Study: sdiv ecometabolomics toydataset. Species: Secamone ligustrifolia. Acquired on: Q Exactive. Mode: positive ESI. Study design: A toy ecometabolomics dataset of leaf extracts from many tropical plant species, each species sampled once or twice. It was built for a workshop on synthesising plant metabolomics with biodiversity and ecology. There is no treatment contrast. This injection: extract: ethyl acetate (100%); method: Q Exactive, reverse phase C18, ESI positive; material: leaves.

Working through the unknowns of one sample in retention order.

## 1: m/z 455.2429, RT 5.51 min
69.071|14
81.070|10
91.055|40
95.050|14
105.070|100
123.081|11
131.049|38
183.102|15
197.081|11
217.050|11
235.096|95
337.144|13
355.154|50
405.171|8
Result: Tentative composition C27H35O6+.
Fragment ions: 69.071: C5H9+; 81.070: C6H9+; 91.055: C7H7+; 95.050: C6H7O+; 105.070: C8H9+; 123.081: C8H11O+; 131.049: C9H7O+; 183.102: C10H15O3+; 217.050: C12H9O4+; 337.144: C21H21O4+; 355.154: C21H23O5+

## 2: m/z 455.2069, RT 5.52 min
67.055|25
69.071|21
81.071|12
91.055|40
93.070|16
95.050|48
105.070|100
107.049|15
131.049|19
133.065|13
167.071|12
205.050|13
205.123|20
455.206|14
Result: Tentative composition C26H31O7+.
Fragment ions: 67.055: C5H7+; 69.071: C5H9+; 81.071: C6H9+; 91.055: C7H7+; 93.070: C7H9+; 95.050: C6H7O+; 105.070: C8H9+; 107.049: C7H7O+; 131.049: C9H7O+; 133.065: C9H9O+; 167.071: C9H11O3+; 205.050: C11H9O4+; 205.123: C13H17O2+; 455.206: C26H31O7+ (precursor)

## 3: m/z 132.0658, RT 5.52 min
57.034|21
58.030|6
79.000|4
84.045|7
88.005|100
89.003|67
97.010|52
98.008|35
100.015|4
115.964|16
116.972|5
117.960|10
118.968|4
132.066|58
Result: Tentative composition C5H10NO3+. Much of the strong signal is not assigned to this ion.

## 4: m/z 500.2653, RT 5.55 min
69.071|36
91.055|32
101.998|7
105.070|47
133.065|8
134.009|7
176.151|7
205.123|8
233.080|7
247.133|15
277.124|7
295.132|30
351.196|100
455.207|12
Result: Low-mass fragments fit 105.070 C8H9+, 91.055 C7H7+, 69.071 C5H9+. Commonly read as 91.055 (benzyl or tropylium), though other structures fit.

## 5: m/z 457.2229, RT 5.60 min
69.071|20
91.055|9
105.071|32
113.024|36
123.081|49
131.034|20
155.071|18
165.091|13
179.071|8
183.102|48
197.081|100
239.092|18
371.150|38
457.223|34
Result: Tentative composition C26H33O7+.
Fragment ions: 69.071: C5H9+; 91.055: C7H7+; 105.071: C8H9+; 113.024: C5H5O3+; 123.081: C8H11O+; 131.034: C5H7O4+; 155.071: C8H11O3+; 165.091: C10H13O2+; 179.071: C10H11O3+; 183.102: C10H15O3+; 197.081: C10H13O4+; 239.092: C12H15O5+; 371.150: C21H23O6+ (loss of C5H10O); 457.223: C26H33O7+ (precursor)

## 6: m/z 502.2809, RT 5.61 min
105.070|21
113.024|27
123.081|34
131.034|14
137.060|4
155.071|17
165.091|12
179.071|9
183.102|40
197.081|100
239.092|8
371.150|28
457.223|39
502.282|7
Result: Ranked ion formulas (unconfirmed): C28H40NO7+ (score 0.52, explains 91%). Assuming C28H40NO7+: fragments: 457.223 C26H33O7+, 371.150 C21H23O6+, 239.092 C12H15O5+, 197.081 C10H13O4+, 183.102 C10H15O3+, 179.071 C10H11O3+, 165.091 C10H13O2+, 155.071 C8H11O3+, 131.034 C5H7O4+, 123.081 C8H11O+, 113.024 C5H5O3+, 105.070 C8H9+.

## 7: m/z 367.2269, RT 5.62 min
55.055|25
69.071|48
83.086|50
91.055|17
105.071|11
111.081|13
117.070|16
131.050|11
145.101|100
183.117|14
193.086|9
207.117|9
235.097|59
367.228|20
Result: Tentative composition C24H31O3+.
Fragment ions: 55.055: C4H7+; 69.071: C5H9+; 83.086: C6H11+; 91.055: C7H7+; 105.071: C8H9+; 111.081: C7H11O+; 117.070: C9H9+; 131.050: C9H7O+; 145.101: C11H13+; 183.117: C14H15+; 193.086: C11H13O3+; 207.117: C16H15+; 367.228: C24H31O3+ (precursor)

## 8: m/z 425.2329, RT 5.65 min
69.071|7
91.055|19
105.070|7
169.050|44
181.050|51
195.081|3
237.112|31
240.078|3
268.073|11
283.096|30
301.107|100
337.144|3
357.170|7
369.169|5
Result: Likely formula C26H32O5 ([M+H]+, ion C26H33O5+).
Fragment ions: 69.071: C5H9+; 91.055: C7H7+; 105.070: C8H9+; 169.050: C8H9O4+; 181.050: C9H9O4+; 301.107: C17H17O5+; 357.170: C21H25O5+ (loss of C5H8)
Chance of each structure for C26H32O5 [M+H]+: COC1(CC=C(C)C)C(=O)C(C(=O)CCc2ccccc2)=C(O)C(CC=C(C)C)=C1O, p=28%; other, p=72%

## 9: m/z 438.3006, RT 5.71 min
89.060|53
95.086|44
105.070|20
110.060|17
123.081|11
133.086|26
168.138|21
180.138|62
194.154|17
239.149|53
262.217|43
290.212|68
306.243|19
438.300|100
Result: Tentative composition C28H40NO3+.
Fragment ions: 95.086: C7H11+; 105.070: C8H9+; 110.060: C6H8NO+; 123.081: C8H11O+; 168.138: C10H18NO+; 180.138: C11H18NO+; 194.154: C12H20NO+; 262.217: C17H28NO+; 290.212: C18H28NO2+; 306.243: C19H32NO2+; 438.300: C28H40NO3+ (precursor)

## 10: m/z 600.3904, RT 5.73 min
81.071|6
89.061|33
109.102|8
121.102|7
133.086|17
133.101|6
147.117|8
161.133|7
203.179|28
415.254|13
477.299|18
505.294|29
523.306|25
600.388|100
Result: Tentative composition C35H54NO7+.
Fragment ions: 81.071: C6H9+; 109.102: C8H13+; 121.102: C9H13+; 133.101: C10H13+; 147.117: C11H15+; 161.133: C12H17+; 523.306: C32H43O6+ (loss of C3H11NO); 600.388: C35H54NO7+ (precursor)

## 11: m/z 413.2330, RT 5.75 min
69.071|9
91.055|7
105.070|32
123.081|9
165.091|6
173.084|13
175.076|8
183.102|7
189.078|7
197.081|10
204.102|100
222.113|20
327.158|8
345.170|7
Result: Low-mass fragments fit 123.081 C8H11O+, 105.070 C8H9+, 91.055 C7H7+.

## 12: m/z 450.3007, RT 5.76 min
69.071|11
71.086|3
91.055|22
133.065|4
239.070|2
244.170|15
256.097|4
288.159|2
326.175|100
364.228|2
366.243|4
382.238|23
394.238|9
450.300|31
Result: Likely formula C29H39NO3 ([M+H]+, ion C29H40NO3+).
Fragment ions: 69.071: C5H9+; 91.055: C7H7+; 133.065: C9H9O+; 244.170: C16H22NO+; 326.175: C20H24NO3+; 366.243: C24H32NO2+ (loss of C5H8O); 382.238: C24H32NO3+ (loss of C5H8); 394.238: C25H32NO3+ (loss of C4H8); 450.300: C29H40NO3+ (precursor)

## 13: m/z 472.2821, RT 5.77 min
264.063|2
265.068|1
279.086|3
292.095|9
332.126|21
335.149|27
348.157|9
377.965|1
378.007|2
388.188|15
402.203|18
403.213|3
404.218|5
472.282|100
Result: Likely formula C29H39NO3 ([M+Na]+, ion C29H39NNaO3+). Another ion of the same compound would help confirm this.
Fragment ions: 292.095: C16H15NNaO3+; 332.126: C19H19NNaO3+; 348.157: C20H23NNaO3+; 388.188: C23H27NNaO3+ (loss of C6H12); 403.213: C24H30NNaO3+•; 472.282: C29H39NNaO3+ (precursor)

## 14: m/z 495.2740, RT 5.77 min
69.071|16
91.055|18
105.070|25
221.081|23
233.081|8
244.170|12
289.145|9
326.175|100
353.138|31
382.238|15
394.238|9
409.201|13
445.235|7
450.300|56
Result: Tentative composition C30H39O6+.
Fragment ions: 69.071: C5H9+; 91.055: C7H7+; 105.070: C8H9+; 289.145: C17H21O4+; 326.175: C17H26O6+•; 382.238: C21H34O6+•; 409.201: C25H29O5+ (loss of C5H10O)

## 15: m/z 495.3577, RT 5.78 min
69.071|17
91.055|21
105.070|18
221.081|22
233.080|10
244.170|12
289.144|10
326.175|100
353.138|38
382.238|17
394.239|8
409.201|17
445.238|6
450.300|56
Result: Mass differences fit C2H7N to 450.300. Low-mass fragments fit 105.070 C8H9+, 91.055 C7H7+, 69.071 C5H9+. Commonly read as 91.055 (benzyl or tropylium), though other structures fit.

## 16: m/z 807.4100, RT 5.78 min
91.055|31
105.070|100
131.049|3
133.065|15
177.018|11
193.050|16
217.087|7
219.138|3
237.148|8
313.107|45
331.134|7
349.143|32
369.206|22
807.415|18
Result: Low-mass fragments fit 105.070 C8H9+, 91.055 C7H7+. Commonly read as 91.055 (benzyl or tropylium), though other structures fit.

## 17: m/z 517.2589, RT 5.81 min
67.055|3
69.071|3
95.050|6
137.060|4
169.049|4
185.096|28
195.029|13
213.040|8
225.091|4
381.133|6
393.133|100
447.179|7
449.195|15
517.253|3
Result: Tentative composition C32H37O6+.

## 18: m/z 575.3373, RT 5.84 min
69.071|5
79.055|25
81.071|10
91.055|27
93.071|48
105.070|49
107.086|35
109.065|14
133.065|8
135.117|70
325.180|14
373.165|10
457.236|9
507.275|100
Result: Likely formula C36H46O6 ([M+H]+, ion C36H47O6+).
Fragment ions: 69.071: C5H9+; 79.055: C6H7+; 81.071: C6H9+; 91.055: C7H7+; 93.071: C7H9+; 105.070: C8H9+; 107.086: C8H11+; 109.065: C7H9O+; 133.065: C9H9O+; 135.117: C10H15+; 325.180: C21H25O3+; 373.165: C21H25O6+; 507.275: C31H39O6+ (loss of C5H8)

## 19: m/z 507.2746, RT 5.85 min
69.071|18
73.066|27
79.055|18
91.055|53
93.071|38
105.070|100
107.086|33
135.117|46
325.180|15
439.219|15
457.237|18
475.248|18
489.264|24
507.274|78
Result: Tentative composition C31H39O6+.
Fragment ions: 69.071: C5H9+; 73.066: C4H9O+; 79.055: C6H7+; 91.055: C7H7+; 93.071: C7H9+; 105.070: C8H9+; 107.086: C8H11+; 135.117: C10H15+; 475.248: C30H35O5+ (loss of CH4O); 489.264: C31H37O5+ (loss of H2O); 507.274: C31H39O6+ (precursor)

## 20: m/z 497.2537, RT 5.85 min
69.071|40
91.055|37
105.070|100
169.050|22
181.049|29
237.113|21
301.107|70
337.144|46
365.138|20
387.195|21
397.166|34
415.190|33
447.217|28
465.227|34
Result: Tentative composition C29H37O7+.
Fragment ions: 69.071: C5H9+; 91.055: C7H7+; 105.070: C8H9+; 169.050: C8H9O4+; 181.049: C9H9O4+; 237.113: C13H17O4+; 301.107: C17H17O5+; 337.144: C21H21O4+; 365.138: C22H21O5+; 397.166: C23H25O6+; 447.217: C28H31O5+ (loss of CH6O2); 465.227: C28H33O6+ (loss of CH4O)

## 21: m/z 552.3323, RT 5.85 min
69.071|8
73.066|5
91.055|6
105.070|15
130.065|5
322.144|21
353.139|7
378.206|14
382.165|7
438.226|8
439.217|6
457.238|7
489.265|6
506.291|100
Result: Ranked ion formulas (unconfirmed): C33H46NO6+ (score 0.78, explains 83%). Assuming C33H46NO6+: fragments: 506.291 C31H40NO5+, 489.265 C31H37O5+, 457.238 C30H33O4+, 382.165 C22H24NO5+, 353.139 C21H21O5+, 322.144 C20H20NO3+, 130.065 C9H8N+, 105.070 C8H9+, 91.055 C7H7+, 73.066 C4H9O+, 69.071 C5H9+.

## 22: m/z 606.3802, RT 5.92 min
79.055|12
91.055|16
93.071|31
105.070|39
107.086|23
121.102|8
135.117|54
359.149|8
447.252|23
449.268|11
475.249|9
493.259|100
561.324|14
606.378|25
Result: Ranked ion formulas (unconfirmed): C37H52NO6+ (score 0.24, explains 82%). Mass differences fit C2H7N to 561.324. Low-mass fragments fit 135.117 C10H15+, 121.102 C9H13+, 107.086 C8H11+, 105.070 C8H9+, 93.071 C7H9+, 91.055 C7H7+, 79.055 C6H7+. Commonly read as 91.055 (benzyl or tropylium), though other structures fit.

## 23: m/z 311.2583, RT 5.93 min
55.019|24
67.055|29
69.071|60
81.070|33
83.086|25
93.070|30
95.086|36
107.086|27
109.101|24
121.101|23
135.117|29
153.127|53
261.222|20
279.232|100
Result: Ion formula C19H35O3+; adduct and structure open. Likely class: Fatty Acyls.
Fragment ions: 55.019: C3H3O+; 67.055: C5H7+; 69.071: C5H9+; 81.070: C6H9+; 83.086: C6H11+; 93.070: C7H9+; 95.086: C7H11+; 107.086: C8H11+; 109.101: C8H13+; 121.101: C9H13+; 135.117: C10H15+; 153.127: C10H17O+; 261.222: C18H29O+ (loss of CH6O2)

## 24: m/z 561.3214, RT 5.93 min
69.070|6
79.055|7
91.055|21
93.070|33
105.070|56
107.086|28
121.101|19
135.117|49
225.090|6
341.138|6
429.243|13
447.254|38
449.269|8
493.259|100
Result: Low-mass fragments fit 135.117 C10H15+, 121.101 C9H13+, 107.086 C8H11+, 105.070 C8H9+, 93.070 C7H9+, 91.055 C7H7+, 79.055 C6H7+, 69.070 C5H9+. Commonly read as 91.055 (benzyl or tropylium), though other structures fit.

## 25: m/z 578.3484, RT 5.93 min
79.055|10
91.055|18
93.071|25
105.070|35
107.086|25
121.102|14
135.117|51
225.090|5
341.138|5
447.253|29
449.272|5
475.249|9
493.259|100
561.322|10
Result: Low-mass fragments fit 135.117 C10H15+, 121.102 C9H13+, 107.086 C8H11+, 105.070 C8H9+, 93.071 C7H9+, 91.055 C7H7+, 79.055 C6H7+. Commonly read as 91.055 (benzyl or tropylium), though other structures fit.

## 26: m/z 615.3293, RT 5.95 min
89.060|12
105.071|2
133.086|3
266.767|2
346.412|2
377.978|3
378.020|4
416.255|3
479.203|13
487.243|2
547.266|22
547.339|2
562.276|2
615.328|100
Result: Ion formula C36H48NaO7+; adduct and structure open. Another ion of the same compound would help confirm this.

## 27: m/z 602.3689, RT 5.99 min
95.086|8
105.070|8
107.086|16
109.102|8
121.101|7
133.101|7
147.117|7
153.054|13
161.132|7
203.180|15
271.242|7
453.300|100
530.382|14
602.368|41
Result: Tentative composition C34H52NO8+.

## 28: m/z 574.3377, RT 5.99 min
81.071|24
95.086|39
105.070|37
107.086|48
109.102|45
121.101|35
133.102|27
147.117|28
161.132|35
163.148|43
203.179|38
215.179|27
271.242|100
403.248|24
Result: Tentative composition C32H48NO8+.
Fragment ions: 81.071: C6H9+; 95.086: C7H11+; 105.070: C8H9+; 107.086: C8H11+; 109.102: C8H13+; 121.101: C9H13+; 133.102: C10H13+; 147.117: C11H15+; 161.132: C12H17+; 163.148: C12H19+; 203.179: C15H23+; 215.179: C16H23+

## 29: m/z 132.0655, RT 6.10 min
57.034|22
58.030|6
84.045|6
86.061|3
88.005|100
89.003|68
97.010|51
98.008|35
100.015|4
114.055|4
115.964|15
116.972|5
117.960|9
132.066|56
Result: Tentative composition C5H10NO3+. Much of the strong signal is not assigned to this ion.
